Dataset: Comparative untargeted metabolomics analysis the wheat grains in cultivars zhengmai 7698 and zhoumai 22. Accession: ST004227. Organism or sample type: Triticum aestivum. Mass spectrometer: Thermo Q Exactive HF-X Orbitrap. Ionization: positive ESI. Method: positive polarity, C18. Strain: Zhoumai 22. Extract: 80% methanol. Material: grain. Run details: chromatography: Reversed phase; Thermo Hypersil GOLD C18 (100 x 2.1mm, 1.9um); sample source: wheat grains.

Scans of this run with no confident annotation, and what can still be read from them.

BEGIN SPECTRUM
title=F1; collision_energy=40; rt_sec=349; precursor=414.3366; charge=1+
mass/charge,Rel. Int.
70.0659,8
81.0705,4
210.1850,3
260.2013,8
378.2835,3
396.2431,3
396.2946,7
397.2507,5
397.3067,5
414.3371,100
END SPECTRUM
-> Ion formula probably C27H44NO2+. (p = 0.86) The spectrum may be mixed.
Peak assignments: m/z 70.0659 C4H8N+; m/z 81.0705 C6H9+; m/z 210.1850 C13H24NO+; m/z 260.2013 C17H26NO+; m/z 414.3371 precursor

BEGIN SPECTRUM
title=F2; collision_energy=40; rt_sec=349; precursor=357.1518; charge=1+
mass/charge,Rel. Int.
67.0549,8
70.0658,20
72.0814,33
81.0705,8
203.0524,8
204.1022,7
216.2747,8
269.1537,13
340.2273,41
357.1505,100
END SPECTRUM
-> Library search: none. No confident formula. Small ions: 81.0705 C6H9+, 72.0814 C4H10N+, 70.0658 C4H8N+, 67.0549 C5H7+. Possible markers: 70.0658 (proline immonium). The spectrum may be mixed.

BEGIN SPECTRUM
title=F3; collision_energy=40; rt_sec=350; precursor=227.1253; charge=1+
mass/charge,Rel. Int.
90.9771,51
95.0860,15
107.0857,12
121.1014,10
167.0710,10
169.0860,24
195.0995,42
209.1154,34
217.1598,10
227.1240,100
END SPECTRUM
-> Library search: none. No confident formula. Losses from the precursor: H2O to 209.1154, CH4O to 195.0995. Small ions: 167.0710 C9H11O3+. The spectrum may be mixed.

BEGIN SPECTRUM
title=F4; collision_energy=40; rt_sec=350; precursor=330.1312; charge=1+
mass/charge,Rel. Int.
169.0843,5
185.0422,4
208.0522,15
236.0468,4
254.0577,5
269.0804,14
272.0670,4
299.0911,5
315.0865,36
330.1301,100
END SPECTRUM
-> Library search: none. No confident formula. Losses from the precursor: CH5N to 299.0911.

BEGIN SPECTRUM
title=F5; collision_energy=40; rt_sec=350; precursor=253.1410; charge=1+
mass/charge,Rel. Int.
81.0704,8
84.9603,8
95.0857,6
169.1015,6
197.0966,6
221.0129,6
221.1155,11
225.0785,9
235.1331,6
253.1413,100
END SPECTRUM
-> Ion C12H22NaO4+, likely [M+Na]+ of C12H22O4; structure open. This scan alone may not settle the call. (p = 0.80).
Peak assignments: m/z 81.0704 C6H9+; m/z 95.0857 C7H11+; m/z 221.1155 C11H18NaO3+ (CH4O lost); m/z 253.1413 precursor

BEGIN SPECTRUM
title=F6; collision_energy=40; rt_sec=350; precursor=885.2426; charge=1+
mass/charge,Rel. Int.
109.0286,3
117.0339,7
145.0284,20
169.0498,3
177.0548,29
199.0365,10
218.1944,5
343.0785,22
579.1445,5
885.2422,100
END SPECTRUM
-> Tentatively COc1cc(C=CC(=O)OCC2OC(COC(C)=O)(OC3OC(COC(C)=O)C(OC(C)=O)C(O)C3OC(C)=O)C(OC(=O)C=Cc3ccc(O)c(OC)c3)C2O)ccc1O or a related isomer (C40H46O21, [M+Na]+). (p = 0.53).
Peak assignments: m/z 109.0286 C6H5O2+; m/z 117.0339 C8H5O+; m/z 145.0284 C9H5O2+; m/z 169.0498 C8H9O4+; m/z 177.0548 C10H9O3+; m/z 199.0365 C10H8NaO3+; m/z 343.0785 C16H16NaO7+; m/z 885.2422 precursor
Chance of each structure for C40H46O21 [M+Na]+: 53% COc1cc(C=CC(=O)OCC2OC(COC(C)=O)(OC3OC(COC(C)=O)C(OC(C)=O)C(O)C3OC(C)=O)C(OC(=O)C=Cc3ccc(O)c(OC)c3)C2O)ccc1O; 10% COc1cc(C=CC(=O)OCC2OC(COC(C)=O)(OC3OC(COC(C)=O)C(OC(C)=O)C(OC(C)=O)C3O)C(OC(=O)C=Cc3ccc(O)c(OC)c3)C2O)ccc1O; 8% COc1cc(C=CC(=O)OCC2OC(COC(C)=O)(OC3OC(COC(C)=O)C(O)C(OC(C)=O)C3OC(C)=O)C(OC(=O)C=Cc3ccc(O)c(OC)c3)C2O)ccc1O; 5% COc1cc(C=CC(=O)OCC2OC(CO)(OC3OC(COC(C)=O)C(OC(C)=O)C(OC(C)=O)C3OC(C)=O)C(OC(=O)C=Cc3ccc(O)c(OC)c3)C2O)ccc1O; 24% something else

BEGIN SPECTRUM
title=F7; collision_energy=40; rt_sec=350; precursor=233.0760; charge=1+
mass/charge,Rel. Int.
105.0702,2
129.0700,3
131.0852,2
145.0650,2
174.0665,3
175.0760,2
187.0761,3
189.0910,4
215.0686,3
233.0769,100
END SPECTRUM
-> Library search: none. No confident formula. Small ions: 129.0700 C10H9+, 105.0702 C8H9+.

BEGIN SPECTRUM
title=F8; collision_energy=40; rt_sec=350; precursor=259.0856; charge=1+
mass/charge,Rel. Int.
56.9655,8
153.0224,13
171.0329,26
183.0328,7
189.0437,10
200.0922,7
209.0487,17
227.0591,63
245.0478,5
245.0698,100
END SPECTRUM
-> Likely metal adduct ion. (p = 0.89)

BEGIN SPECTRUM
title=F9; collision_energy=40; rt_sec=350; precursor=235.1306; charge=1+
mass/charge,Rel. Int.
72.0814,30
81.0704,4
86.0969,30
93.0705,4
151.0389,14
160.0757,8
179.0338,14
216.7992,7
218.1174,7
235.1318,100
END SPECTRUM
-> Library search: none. No confident formula. Small ions: 93.0705 C7H9+, 86.0969 C5H12N+, 81.0704 C6H9+, 72.0814 C4H10N+. Possible markers: 86.0969 (leucine or isoleucine immonium). The spectrum may be mixed.

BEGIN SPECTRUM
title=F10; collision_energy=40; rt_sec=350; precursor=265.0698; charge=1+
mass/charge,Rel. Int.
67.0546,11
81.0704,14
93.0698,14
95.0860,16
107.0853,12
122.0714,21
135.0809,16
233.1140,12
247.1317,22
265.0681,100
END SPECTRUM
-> The ion is C12H10N4NaO2+. Another ion of the same compound would help confirm this. The spectrum may be mixed.

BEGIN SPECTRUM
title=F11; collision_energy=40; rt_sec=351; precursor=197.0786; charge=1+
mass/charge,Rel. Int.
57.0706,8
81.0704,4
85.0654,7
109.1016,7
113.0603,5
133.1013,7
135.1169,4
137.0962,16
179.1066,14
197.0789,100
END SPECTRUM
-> Ion formula probably C8H14NaO4+. (p = 0.59).
Peak assignments: m/z 57.0706 C4H9+; m/z 81.0704 C6H9+; m/z 85.0654 C5H9O+; m/z 113.0603 C6H9O2+ (C2H5NaO2 lost); m/z 197.0789 precursor

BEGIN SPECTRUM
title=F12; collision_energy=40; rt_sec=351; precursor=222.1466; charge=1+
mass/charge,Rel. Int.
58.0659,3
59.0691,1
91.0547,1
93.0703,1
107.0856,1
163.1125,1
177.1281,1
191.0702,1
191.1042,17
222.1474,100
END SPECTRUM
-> Ion formula probably C11H21NNaO2+. (p = 0.66).
Peak assignments: m/z 58.0659 C3H8N+; m/z 91.0547 C7H7+; m/z 107.0856 C8H11+; m/z 191.1042 C10H16NaO2+ (CH5N lost); m/z 222.1474 precursor

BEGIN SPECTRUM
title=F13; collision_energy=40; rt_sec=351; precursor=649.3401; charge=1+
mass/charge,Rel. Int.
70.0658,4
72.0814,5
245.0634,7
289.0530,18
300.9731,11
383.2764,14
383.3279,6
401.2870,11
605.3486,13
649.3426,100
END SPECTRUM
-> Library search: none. No confident formula. Small ions: 72.0814 C4H10N+, 70.0658 C4H8N+. Possible markers: 70.0658 (proline immonium).

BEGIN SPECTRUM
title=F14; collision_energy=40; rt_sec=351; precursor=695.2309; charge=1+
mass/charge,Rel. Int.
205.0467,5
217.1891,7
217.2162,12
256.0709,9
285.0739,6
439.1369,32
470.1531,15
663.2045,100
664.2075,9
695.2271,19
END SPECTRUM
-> Ion C34H40NaO14+, likely [M+Na]+ of C34H40O14; structure open. (p = 0.80).
Peak assignments: m/z 217.2162 C13H29O2+; m/z 285.0739 C14H14NaO5+; m/z 439.1369 C22H24NaO8+; m/z 663.2045 C33H36NaO13+ (CH4O lost); m/z 695.2271 precursor

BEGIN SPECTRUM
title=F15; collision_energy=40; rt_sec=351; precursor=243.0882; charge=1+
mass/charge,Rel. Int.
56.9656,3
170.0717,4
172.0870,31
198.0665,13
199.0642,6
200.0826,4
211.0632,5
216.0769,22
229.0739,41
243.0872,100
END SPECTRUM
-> The ion is C12H11N4O2+. This scan alone may not settle the call. (p = 0.98).
Peak assignments: m/z 170.0717 C10H8N3+ (C2H3NO2 lost); m/z 172.0870 C10H10N3+ (C2HNO2 lost); m/z 198.0665 C11H8N3O+ (CH3NO lost); m/z 200.0826 C11H10N3O+ (HNCO lost); m/z 216.0769 C11H10N3O2+ (HCN lost); m/z 243.0872 precursor

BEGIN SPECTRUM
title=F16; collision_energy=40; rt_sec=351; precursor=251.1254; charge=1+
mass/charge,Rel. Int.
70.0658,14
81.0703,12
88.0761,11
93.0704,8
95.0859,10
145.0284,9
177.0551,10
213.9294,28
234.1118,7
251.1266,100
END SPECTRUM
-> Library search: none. No confident formula. Small ions: 95.0859 C7H11+, 93.0704 C7H9+, 88.0761 C4H10NO+, 81.0703 C6H9+, 70.0658 C4H8N+. Possible markers: 70.0658 (proline immonium). The spectrum may be mixed.

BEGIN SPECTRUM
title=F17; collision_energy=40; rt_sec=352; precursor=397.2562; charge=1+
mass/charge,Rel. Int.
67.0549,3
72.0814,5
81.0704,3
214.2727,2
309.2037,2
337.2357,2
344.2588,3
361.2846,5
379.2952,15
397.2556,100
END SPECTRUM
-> Ion formula probably C20H38NaO6+.

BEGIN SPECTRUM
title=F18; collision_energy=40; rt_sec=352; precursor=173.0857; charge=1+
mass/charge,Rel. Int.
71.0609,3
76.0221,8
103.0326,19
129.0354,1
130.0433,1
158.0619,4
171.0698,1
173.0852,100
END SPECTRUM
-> Likely 3-N,3-N,5-N,5-N-tetramethyl-1,2,4-thiadiazole-3,5-diamine, CN(C)c1nsc(N(C)C)n1 (C6H12N4S, [M+H]+). (p = 0.75).
Peak assignments: m/z 71.0609 C3H7N2+; m/z 76.0221 C2H6NS+ (C4H7N3 lost); m/z 103.0326 C3H7N2S+ (C3H6N2 lost); m/z 130.0433 C4H8N3S+ (C2H5N lost); m/z 173.0852 precursor
Chance of each structure for C6H12N4S [M+H]+: 75% 3-N,3-N,5-N,5-N-tetramethyl-1,2,4-thiadiazole-3,5-diamine, CN(C)c1nsc(N(C)C)n1; 25% something else

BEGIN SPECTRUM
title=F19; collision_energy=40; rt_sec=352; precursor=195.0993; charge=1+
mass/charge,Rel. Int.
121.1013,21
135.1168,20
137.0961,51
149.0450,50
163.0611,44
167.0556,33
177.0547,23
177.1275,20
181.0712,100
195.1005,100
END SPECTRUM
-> Ion formula probably C9H16NaO3+. Possibly formed in the source. Some main peaks are unassigned, so the spectrum may be mixed.

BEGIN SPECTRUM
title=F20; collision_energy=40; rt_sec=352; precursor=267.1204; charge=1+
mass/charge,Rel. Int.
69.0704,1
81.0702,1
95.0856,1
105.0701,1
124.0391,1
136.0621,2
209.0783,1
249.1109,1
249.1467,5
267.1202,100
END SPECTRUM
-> Ion C12H20NaO5+, likely [M+Na]+ of C12H20O5; structure open. (p = 0.78).
Peak assignments: m/z 69.0704 C5H9+; m/z 81.0702 C6H9+; m/z 95.0856 C7H11+; m/z 105.0701 C8H9+; m/z 209.0783 C9H14NaO4+ (C3H6O lost); m/z 249.1109 C12H18NaO4+ (H2O lost); m/z 267.1202 precursor

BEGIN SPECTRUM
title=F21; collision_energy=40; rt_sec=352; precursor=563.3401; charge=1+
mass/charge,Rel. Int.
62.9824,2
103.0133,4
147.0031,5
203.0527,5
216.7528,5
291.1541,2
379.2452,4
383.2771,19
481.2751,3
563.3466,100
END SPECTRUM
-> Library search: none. No confident formula. Losses from the precursor: C6H12O6 to 383.2771.

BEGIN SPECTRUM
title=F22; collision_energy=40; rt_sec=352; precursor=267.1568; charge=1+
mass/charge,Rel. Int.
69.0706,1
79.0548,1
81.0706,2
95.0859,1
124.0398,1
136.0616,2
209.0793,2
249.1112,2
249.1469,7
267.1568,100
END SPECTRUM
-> Ion formula probably C13H24NaO4+. (p = 0.51) The spectrum may be mixed.
Peak assignments: m/z 69.0706 C5H9+; m/z 79.0548 C6H7+; m/z 81.0706 C6H9+; m/z 95.0859 C7H11+; m/z 209.0793 C9H14NaO4+ (C4H10 lost); m/z 249.1469 C13H22NaO3+ (H2O lost); m/z 267.1568 precursor

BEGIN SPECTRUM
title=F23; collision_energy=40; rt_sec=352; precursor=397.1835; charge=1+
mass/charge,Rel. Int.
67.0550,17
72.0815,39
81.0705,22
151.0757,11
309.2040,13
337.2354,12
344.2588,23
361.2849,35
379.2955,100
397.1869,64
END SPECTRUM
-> Ion formula probably C18H30NaO8+. The call may need more than this one scan. The spectrum may be mixed.

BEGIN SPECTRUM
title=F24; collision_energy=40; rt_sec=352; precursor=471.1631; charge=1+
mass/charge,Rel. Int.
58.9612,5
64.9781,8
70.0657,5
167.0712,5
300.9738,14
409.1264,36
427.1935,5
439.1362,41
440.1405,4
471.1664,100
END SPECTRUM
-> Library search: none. No confident formula. Small ions: 167.0712 C9H11O3+, 70.0657 C4H8N+.

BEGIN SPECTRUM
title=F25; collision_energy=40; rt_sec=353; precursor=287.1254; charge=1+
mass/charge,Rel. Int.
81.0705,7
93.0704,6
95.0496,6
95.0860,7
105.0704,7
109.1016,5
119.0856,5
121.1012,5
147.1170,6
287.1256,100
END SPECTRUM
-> Ion C15H20NaO4+, likely [M+Na]+ of C15H20O4; structure open. (p = 0.90) The spectrum may be mixed.
Peak assignments: m/z 81.0705 C6H9+; m/z 93.0704 C7H9+; m/z 95.0496 C6H7O+; m/z 95.0860 C7H11+; m/z 105.0704 C8H9+; m/z 109.1016 C8H13+; m/z 119.0856 C9H11+; m/z 121.1012 C9H13+; m/z 147.1170 C11H15+; m/z 287.1256 precursor

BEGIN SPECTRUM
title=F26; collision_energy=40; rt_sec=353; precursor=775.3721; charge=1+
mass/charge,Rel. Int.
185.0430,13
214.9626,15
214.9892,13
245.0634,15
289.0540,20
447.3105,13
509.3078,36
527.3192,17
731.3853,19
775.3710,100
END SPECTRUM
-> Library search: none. No confident formula. Losses from the precursor: CO2 to 731.3853.

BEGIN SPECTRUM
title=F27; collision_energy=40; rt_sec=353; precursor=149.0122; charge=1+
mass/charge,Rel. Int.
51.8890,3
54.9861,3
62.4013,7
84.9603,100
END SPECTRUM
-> Reads as calcium adduct ion (CaC3H9O4+). This scan alone may not settle the call. (p = 0.94)

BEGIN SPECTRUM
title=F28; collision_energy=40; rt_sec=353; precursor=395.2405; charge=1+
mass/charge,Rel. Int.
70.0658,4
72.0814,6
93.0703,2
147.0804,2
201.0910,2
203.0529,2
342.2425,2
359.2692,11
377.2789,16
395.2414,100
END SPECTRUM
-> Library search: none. No confident formula. Small ions: 93.0703 C7H9+, 72.0814 C4H10N+, 70.0658 C4H8N+. Possible markers: 70.0658 (proline immonium).

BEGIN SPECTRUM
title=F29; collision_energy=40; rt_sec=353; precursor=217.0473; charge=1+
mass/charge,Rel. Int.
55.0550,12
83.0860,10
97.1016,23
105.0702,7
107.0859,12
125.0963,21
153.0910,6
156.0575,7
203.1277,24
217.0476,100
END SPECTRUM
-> Ion C10H10NaO4+, likely [M+Na]+ of C10H10O4; structure open.

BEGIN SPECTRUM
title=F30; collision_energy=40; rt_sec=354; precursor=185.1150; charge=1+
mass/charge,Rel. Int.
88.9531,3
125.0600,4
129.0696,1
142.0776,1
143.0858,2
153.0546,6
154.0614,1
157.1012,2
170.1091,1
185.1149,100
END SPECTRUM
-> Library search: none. No confident formula. Small ions: 125.0600 C7H9O2+.

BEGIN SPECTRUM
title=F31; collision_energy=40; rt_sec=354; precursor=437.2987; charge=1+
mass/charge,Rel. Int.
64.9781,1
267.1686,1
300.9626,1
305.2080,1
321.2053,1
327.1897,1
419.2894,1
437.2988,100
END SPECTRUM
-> Ion formula probably C22H42N2NaO5+. Another ion of the same compound would help confirm this. (p = 0.71).
Peak assignments: m/z 267.1686 C12H24N2NaO3+; m/z 305.2080 C14H29N2O5+; m/z 321.2053 C17H30NaO4+; m/z 327.1897 C14H28N2NaO5+; m/z 419.2894 C22H40N2NaO4+ (H2O lost); m/z 437.2988 precursor

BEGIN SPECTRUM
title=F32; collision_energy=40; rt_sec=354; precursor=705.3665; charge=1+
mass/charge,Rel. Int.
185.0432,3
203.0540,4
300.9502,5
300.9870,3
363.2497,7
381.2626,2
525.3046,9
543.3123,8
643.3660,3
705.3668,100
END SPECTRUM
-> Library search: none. No confident formula. Losses from the precursor: C6H12O6 to 525.3046, C12H20O10 to 381.2626.

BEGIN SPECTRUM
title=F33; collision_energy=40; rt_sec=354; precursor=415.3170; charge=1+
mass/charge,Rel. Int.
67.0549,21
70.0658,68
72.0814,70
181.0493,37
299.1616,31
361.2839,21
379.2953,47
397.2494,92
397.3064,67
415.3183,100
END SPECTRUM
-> Ion formula probably C22H43N2O5+. Another ion of the same compound would help confirm this. (p = 0.72) The spectrum may be mixed.
Peak assignments: m/z 67.0549 C5H7+; m/z 70.0658 C4H8N+; m/z 72.0814 C4H10N+; m/z 181.0493 C9H9O4+; m/z 379.2953 C22H39N2O3+ (2 H2O lost); m/z 397.3064 C22H41N2O4+ (H2O lost); m/z 415.3183 precursor

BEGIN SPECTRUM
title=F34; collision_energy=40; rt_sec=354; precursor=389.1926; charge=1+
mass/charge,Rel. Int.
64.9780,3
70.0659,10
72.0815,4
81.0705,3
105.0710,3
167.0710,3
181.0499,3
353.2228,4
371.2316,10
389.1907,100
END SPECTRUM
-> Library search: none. No confident formula. Small ions: 167.0710 C9H11O3+, 81.0705 C6H9+, 72.0815 C4H10N+, 70.0659 C4H8N+. Possible markers: 70.0659 (proline immonium). The spectrum may be mixed.
